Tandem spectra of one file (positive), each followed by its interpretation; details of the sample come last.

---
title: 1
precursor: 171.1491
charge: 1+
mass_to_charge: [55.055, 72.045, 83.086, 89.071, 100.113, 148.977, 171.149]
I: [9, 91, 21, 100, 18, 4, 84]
ion: ["C4H7+", "C3H6NO+ loss of C6H13N", "C6H11+ loss of C3H8N2O", "C3H9N2O+ loss of C6H10", "C6H14N+ loss of C3H5NO", null, "C9H19N2O+ (precursor)"]
Call: Ion C9H19N2O+, likely [M+H]+ of C9H18N2O; structure open. Retention 146 s.
Ranked candidates for C9H18N2O [M+H]+: 3-Cyclohexyl-1,1-dimethylurea, CN(C)C(=O)NC1CCCCC1 (28%); something else (72%)

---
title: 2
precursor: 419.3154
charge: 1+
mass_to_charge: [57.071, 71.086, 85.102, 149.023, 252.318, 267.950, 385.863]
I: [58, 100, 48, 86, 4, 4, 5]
ion: ["C4H9+", "C5H11+", "C6H13+", "C8H5O3+", null, null, null]
Call: Ion C26H43O4+, likely [M+H]+ of C26H42O4; structure open. Likely class: Benzene and substituted derivatives. Retention 151 s.
Ranked candidates for C26H42O4 [M+H]+: Diisononyl phthalate, CC(C)CCCCCCOC(=O)c1ccccc1C(=O)OCCCCCCC(C)C (30%); Bis(3,5,5-trimethylhexyl) phthalate, CC(CCOC(=O)c1ccccc1C(=O)OCCC(C)CC(C)(C)C)CC(C)(C)C (5%); bis(2,4-dimethylheptyl) benzene-1,2-dicarboxylate, CCCC(C)CC(C)COC(=O)c1ccccc1C(=O)OCC(C)CC(C)CCC (3%); something else (62%)

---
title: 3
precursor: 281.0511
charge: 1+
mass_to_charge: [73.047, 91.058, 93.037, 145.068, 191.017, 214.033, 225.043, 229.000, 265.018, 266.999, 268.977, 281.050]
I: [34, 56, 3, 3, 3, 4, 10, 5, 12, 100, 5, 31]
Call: Likely siloxane background ion. Retention 143 s.

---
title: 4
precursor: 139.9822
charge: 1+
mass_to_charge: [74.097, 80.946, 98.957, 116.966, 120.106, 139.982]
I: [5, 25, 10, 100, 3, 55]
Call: Likely inorganic or metal-containing ion. Retention 149 s.

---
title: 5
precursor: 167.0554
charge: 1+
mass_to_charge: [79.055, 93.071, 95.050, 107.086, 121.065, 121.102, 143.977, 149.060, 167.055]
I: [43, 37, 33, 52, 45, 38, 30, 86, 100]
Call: Likely inorganic or metal-containing ion. This scan alone may not settle the call. Retention 134 s.

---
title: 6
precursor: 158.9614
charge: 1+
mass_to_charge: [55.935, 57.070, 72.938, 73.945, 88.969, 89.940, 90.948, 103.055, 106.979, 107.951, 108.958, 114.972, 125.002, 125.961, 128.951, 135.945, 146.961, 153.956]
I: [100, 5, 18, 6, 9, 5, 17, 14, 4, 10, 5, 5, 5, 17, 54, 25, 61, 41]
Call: Likely inorganic or metal-containing ion. Retention 143 s.

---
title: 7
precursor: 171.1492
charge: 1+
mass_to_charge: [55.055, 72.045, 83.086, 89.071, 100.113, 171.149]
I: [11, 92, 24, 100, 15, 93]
ion: ["C4H7+", "C3H6NO+ loss of C6H13N", "C6H11+ loss of C3H8N2O", "C3H9N2O+ loss of C6H10", "C6H14N+ loss of C3H5NO", "C9H19N2O+ (precursor)"]
Call: Ion C9H19N2O+, likely [M+H]+ of C9H18N2O; structure open. Retention 141 s.
Ranked candidates for C9H18N2O [M+H]+: 3-Cyclohexyl-1,1-dimethylurea, CN(C)C(=O)NC1CCCCC1 (28%); something else (72%)

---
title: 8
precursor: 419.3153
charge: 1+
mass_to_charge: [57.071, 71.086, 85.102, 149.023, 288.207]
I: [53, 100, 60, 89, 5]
ion: ["C4H9+", "C5H11+", "C6H13+", "C8H5O3+", null]
Call: Ion C26H43O4+, likely [M+H]+ of C26H42O4; structure open. Likely class: Benzene and substituted derivatives. Retention 140 s.
Ranked candidates for C26H42O4 [M+H]+: Diisononyl phthalate, CC(C)CCCCCCOC(=O)c1ccccc1C(=O)OCCCCCCC(C)C (30%); Bis(3,5,5-trimethylhexyl) phthalate, CC(CCOC(=O)c1ccccc1C(=O)OCCC(C)CC(C)(C)C)CC(C)(C)C (5%); bis(2,4-dimethylheptyl) benzene-1,2-dicarboxylate, CCCC(C)CC(C)COC(=O)c1ccccc1C(=O)OCC(C)CC(C)CCC (3%); something else (62%)

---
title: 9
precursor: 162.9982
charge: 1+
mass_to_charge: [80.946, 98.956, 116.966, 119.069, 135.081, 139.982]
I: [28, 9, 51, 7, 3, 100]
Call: Likely inorganic or metal-containing ion. Retention 152 s.

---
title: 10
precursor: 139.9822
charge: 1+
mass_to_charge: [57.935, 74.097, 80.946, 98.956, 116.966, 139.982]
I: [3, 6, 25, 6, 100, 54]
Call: Likely inorganic or metal-containing ion. Retention 144 s.

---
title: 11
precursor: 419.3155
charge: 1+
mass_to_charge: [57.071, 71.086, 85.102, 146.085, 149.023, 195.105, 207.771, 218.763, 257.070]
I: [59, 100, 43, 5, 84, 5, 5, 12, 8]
ion: ["C4H9+", "C5H11+", "C6H13+", null, "C8H5O3+", null, null, null, null]
Call: Ion C26H43O4+, likely [M+H]+ of C26H42O4; structure open. Likely class: Benzene and substituted derivatives. Retention 135 s.
Ranked candidates for C26H42O4 [M+H]+: Diisononyl phthalate, CC(C)CCCCCCOC(=O)c1ccccc1C(=O)OCCCCCCC(C)C (30%); Bis(3,5,5-trimethylhexyl) phthalate, CC(CCOC(=O)c1ccccc1C(=O)OCCC(C)CC(C)(C)C)CC(C)(C)C (5%); bis(2,4-dimethylheptyl) benzene-1,2-dicarboxylate, CCCC(C)CC(C)COC(=O)c1ccccc1C(=O)OCC(C)CC(C)CCC (3%); something else (62%)

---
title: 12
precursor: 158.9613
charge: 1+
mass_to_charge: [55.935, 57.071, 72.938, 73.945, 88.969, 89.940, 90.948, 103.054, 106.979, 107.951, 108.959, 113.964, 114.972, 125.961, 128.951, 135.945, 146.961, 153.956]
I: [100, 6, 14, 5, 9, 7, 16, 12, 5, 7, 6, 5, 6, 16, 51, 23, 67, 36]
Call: Likely inorganic or metal-containing ion. Retention 138 s.

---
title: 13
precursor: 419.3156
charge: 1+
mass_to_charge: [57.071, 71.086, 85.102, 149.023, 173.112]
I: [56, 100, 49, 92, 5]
ion: ["C4H9+", "C5H11+", "C6H13+", "C8H5O3+", null]
Call: Ion C26H43O4+, likely [M+H]+ of C26H42O4; structure open. Retention 146 s.
Ranked candidates for C26H42O4 [M+H]+: Diisononyl phthalate, CC(C)CCCCCCOC(=O)c1ccccc1C(=O)OCCCCCCC(C)C (30%); Bis(3,5,5-trimethylhexyl) phthalate, CC(CCOC(=O)c1ccccc1C(=O)OCCC(C)CC(C)(C)C)CC(C)(C)C (5%); bis(2,4-dimethylheptyl) benzene-1,2-dicarboxylate, CCCC(C)CC(C)COC(=O)c1ccccc1C(=O)OCC(C)CC(C)CCC (3%); something else (62%)

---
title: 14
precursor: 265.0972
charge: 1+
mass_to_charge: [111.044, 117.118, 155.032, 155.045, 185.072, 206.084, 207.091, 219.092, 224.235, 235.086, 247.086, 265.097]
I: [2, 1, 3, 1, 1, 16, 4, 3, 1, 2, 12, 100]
ion: ["C6H7O2+", null, null, null, "C11H9N2O+ loss of C5H4O", "C14H10N2+•", null, "C15H11N2+ loss of CH2O2", null, "C15H11N2O+ loss of CH2O", "C16H11N2O+ loss of H2O", "C16H13N2O2+ (precursor)"]
Call: Likely Perlolyrine, OCc1ccc(-c2nccc3c2[nH]c2ccccc23)o1 (C16H12N2O2, [M+H]+). Retention 137 s.
Ranked candidates for C16H12N2O2 [M+H]+: Perlolyrine, OCc1ccc(-c2nccc3c2[nH]c2ccccc23)o1 (72%); something else (28%)

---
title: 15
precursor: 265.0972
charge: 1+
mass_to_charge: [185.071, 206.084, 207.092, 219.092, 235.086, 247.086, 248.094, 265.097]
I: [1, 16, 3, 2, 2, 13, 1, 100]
ion: ["C11H9N2O+ loss of C5H4O", "C14H10N2+•", "C14H11N2+ loss of C2H2O2", "C15H11N2+ loss of CH2O2", "C15H11N2O+ loss of CH2O", "C16H11N2O+ loss of H2O", null, "C16H13N2O2+ (precursor)"]
Call: Likely Perlolyrine, OCc1ccc(-c2nccc3c2[nH]c2ccccc23)o1 (C16H12N2O2, [M+H]+). Retention 142 s.
Ranked candidates for C16H12N2O2 [M+H]+: Perlolyrine, OCc1ccc(-c2nccc3c2[nH]c2ccccc23)o1 (73%); something else (27%)

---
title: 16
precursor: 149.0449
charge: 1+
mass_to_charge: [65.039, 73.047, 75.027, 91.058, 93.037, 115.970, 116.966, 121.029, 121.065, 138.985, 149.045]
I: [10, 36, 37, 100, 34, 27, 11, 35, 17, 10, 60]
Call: Unassigned. Retention 136 s.

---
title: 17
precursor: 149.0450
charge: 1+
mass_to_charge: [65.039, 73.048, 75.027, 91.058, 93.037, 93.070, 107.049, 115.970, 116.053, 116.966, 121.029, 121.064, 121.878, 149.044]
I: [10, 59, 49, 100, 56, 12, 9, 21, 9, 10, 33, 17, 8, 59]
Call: No annotation. Retention 131 s.

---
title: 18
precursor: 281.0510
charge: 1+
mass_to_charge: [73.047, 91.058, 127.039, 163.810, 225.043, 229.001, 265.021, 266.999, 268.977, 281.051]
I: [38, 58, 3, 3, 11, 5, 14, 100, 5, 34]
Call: Likely siloxane background ion. Retention 132 s.

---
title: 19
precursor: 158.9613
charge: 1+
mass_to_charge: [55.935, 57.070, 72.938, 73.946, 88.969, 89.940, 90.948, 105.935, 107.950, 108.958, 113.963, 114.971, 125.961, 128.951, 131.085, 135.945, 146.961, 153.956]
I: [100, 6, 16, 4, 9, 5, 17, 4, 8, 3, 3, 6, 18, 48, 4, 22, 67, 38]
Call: Likely inorganic or metal-containing ion. Retention 132 s.

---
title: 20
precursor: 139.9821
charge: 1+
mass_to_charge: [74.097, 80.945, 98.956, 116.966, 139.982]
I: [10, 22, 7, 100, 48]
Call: Likely inorganic or metal-containing ion. Retention 139 s.

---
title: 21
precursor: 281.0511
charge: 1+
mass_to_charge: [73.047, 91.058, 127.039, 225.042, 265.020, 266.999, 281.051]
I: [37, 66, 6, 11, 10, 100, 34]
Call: Likely siloxane background ion. Retention 148 s.

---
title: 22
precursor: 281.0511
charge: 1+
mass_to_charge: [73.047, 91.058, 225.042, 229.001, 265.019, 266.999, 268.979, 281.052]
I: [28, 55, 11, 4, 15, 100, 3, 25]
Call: Likely siloxane background ion. Retention 137 s.

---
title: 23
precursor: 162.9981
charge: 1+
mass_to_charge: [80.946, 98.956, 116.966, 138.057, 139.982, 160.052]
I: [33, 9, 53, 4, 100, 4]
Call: Likely inorganic or metal-containing ion. Retention 140 s.

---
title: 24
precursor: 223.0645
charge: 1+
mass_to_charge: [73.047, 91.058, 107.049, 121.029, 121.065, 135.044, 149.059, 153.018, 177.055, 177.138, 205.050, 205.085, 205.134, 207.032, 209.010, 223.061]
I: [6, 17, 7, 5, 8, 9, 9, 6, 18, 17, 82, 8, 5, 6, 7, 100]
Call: By mass alone: 121.065 C8H9O+, 107.049 C7H7O+. Retention 136 s.

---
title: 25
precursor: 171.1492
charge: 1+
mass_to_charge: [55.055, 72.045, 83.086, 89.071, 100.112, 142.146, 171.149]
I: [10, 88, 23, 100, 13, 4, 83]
ion: ["C4H7+", "C3H6NO+ loss of C6H13N", "C6H11+ loss of C3H8N2O", "C3H9N2O+ loss of C6H10", "C6H14N+ loss of C3H5NO", null, "C9H19N2O+ (precursor)"]
Call: Ion C9H19N2O+, likely [M+H]+ of C9H18N2O; structure open. Retention 136 s.
Ranked candidates for C9H18N2O [M+H]+: 3-Cyclohexyl-1,1-dimethylurea, CN(C)C(=O)NC1CCCCC1 (28%); something else (72%)

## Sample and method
Organisms in the study include: Botrytis cinerea, Bacillus subtilis
Acquired on: Q Exactive HF
Method: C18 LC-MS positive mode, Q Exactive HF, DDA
Dataset: Botrytis-Bacillus - Interaction
